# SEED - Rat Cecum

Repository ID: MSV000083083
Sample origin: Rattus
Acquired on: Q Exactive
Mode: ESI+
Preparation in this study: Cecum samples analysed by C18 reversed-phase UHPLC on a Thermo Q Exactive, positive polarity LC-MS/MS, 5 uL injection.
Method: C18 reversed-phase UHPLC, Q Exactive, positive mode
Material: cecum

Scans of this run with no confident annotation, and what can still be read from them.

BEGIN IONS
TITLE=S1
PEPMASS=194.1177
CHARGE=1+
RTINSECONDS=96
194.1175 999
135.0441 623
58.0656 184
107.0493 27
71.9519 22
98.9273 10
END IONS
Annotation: Tentatively (4-carboxyphenyl)methyl-trimethylazanium, C[N+](C)(C)Cc1ccc(C(=O)O)cc1 (C11H16NO2, [M]+). Estimated probability 0.58.
Structure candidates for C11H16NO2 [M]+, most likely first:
- (4-carboxyphenyl)methyl-trimethylazanium, C[N+](C)(C)Cc1ccc(C(=O)O)cc1 (0.58)
- (3-carboxyphenyl)methyl-trimethylazanium, C[N+](C)(C)Cc1cccc(C(=O)O)c1 (0.06)
- something else (0.36)
Fragment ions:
- 58.0656: C3H8N+
- 107.0493: C7H7O+
- 135.0441: C8H7O2+
- 194.1175: C11H16NO2+ (precursor)

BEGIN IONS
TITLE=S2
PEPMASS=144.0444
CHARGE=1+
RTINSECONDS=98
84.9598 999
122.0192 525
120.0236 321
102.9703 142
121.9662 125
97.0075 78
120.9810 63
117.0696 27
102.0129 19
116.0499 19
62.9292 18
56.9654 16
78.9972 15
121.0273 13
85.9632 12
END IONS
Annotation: Composition C9H6NO+; not identified further. This ion alone may not settle the call. Much of the strong signal is not assigned to this ion.

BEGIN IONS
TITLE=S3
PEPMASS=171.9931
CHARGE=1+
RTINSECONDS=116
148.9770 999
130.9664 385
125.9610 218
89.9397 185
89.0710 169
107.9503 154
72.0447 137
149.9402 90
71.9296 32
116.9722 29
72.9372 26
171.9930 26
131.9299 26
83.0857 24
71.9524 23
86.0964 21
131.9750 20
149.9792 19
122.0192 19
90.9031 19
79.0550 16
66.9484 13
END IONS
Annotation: Likely inorganic or metal-containing ion. Estimated probability 0.80.

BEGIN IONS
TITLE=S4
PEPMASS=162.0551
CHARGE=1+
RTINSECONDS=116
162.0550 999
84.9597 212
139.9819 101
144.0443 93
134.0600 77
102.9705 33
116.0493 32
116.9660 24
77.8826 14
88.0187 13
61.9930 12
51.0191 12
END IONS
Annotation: Best ion formula, uncertain: C9H8NO2+.

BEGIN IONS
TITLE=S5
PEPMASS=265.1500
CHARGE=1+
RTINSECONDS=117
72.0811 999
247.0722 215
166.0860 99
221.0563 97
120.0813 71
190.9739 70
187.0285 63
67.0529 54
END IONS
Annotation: Fragments with one fitting formula: 120.0813 C8H10N+, 72.0811 C4H10N+.

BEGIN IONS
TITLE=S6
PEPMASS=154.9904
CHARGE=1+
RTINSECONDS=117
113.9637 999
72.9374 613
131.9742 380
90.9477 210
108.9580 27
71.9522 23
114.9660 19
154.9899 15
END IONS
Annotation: Likely inorganic or metal-containing ion. Estimated probability 0.80.

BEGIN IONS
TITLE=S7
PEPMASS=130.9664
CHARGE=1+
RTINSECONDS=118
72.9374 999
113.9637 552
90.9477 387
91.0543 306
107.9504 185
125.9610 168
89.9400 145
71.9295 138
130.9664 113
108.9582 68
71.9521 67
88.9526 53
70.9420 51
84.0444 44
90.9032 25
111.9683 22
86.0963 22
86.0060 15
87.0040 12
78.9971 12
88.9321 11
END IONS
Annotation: Likely inorganic or metal-containing ion. Estimated probability 0.80.

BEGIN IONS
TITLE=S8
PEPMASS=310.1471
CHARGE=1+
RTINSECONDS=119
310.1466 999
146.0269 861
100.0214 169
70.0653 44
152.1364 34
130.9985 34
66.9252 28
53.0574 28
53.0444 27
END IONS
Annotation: Best ion formula, uncertain: C16H24NO3S+. Estimated probability 0.51.
Structure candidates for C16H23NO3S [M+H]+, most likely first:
- CCC(C)(C)c1ccc(OCC2NC(C(=O)O)CS2)cc1 (0.14)
- Cc1ccc(C(C)(C)C)c(OCC2NC(C(=O)O)CS2)c1 (0.06)
- something else (0.80)
Fragment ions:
- 70.0653: C4H8N+
- 100.0214: C4H6NS+
- 146.0269: C5H8NO2S+
- 310.1466: C16H24NO3S+ (precursor)

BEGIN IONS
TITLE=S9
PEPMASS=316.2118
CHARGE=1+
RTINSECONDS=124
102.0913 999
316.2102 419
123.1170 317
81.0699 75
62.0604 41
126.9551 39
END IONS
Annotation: Ion C16H30NO5+, likely [M+H]+ of C16H29NO5; structure open. Estimated probability 0.89.
Fragment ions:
- 62.0604: C2H8NO+
- 81.0699: C6H9+
- 102.0913: C5H12NO+
- 123.1170: C9H15+
- 316.2102: C16H30NO5+ (precursor)

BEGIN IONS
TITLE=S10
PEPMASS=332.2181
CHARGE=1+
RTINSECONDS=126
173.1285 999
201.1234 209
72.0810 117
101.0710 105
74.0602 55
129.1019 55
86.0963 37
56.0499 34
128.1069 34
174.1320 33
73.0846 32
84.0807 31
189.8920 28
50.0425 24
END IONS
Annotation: Ion C15H30N3O5+, likely [M+H]+ of C15H29N3O5; structure open. Estimated probability 1.00.
Structure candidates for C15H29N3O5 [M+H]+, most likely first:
- Thr-Val-Leu, CC(C)CC(NC(=O)C(NC(=O)C(N)C(C)O)C(C)C)C(=O)O (0.21)
- Thr-Val-Ile, CCC(C)C(NC(=O)C(NC(=O)C(N)C(C)O)C(C)C)C(=O)O (0.09)
- something else (0.70)
Fragment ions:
- 72.0810: C4H10N+
- 74.0602: C3H8NO+
- 101.0710: C4H9N2O+
- 129.1019: C6H13N2O+
- 173.1285: C8H17N2O2+
- 201.1234: C9H17N2O3+

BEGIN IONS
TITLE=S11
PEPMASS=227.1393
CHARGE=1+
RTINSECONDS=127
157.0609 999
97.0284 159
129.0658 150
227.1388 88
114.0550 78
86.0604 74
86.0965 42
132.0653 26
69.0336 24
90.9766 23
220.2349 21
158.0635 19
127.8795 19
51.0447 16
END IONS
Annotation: Tentatively pentobarbital, CCCC(C)C1(CC)C(=O)NC(=O)NC1=O (C11H18N2O3, [M+H]+). Estimated probability 0.61.
Structure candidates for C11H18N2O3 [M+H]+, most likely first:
- pentobarbital, CCCC(C)C1(CC)C(=O)NC(=O)NC1=O (0.61)
- Amobarbital, CCC1(CCC(C)C)C(=O)N=C(O)NC1=O (0.14)
- 5-ethyl-5-pentan-3-yl-1,3-diazinane-2,4,6-trione, CCC(CC)C1(CC)C(=O)NC(=O)NC1=O (0.08)
- something else (0.17)
Fragment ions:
- 86.0604: C4H8NO+
- 86.0965: C5H12N+
- 97.0284: C5H5O2+
- 114.0550: C5H8NO2+
- 129.0658: C5H9N2O2+
- 157.0609: C6H9N2O3+
- 227.1388: C11H19N2O3+ (precursor)

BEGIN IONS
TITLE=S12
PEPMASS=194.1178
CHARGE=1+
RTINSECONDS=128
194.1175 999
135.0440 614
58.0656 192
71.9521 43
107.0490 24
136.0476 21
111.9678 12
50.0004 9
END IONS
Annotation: Tentatively (4-carboxyphenyl)methyl-trimethylazanium, C[N+](C)(C)Cc1ccc(C(=O)O)cc1 (C11H16NO2, [M]+). Estimated probability 0.58.
Structure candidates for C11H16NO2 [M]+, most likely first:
- (4-carboxyphenyl)methyl-trimethylazanium, C[N+](C)(C)Cc1ccc(C(=O)O)cc1 (0.58)
- (3-carboxyphenyl)methyl-trimethylazanium, C[N+](C)(C)Cc1cccc(C(=O)O)c1 (0.06)
- something else (0.36)
Fragment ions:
- 58.0656: C3H8N+
- 135.0440: C8H7O2+
- 194.1175: C11H16NO2+ (precursor)

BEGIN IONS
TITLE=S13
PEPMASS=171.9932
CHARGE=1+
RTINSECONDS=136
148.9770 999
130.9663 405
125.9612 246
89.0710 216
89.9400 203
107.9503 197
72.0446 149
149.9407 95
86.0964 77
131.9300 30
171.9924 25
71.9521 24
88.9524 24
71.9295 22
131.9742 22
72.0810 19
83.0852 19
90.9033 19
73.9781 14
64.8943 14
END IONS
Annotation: Likely inorganic or metal-containing ion. Estimated probability 0.80.

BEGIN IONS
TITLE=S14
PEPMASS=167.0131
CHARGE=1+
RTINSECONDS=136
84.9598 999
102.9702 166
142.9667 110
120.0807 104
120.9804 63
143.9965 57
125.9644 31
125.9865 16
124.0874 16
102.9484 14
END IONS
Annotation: Probably not a sample metabolite as such: calcium adduct ion, CaC5H7N2O2+. Estimated probability 0.86.

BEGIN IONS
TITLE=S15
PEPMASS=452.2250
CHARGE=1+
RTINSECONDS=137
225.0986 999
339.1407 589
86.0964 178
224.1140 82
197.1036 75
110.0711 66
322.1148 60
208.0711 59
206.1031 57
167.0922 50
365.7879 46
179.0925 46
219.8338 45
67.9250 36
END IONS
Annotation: Fragments with one fitting formula: 110.0711 C5H8N3+, 86.0964 C5H12N+.
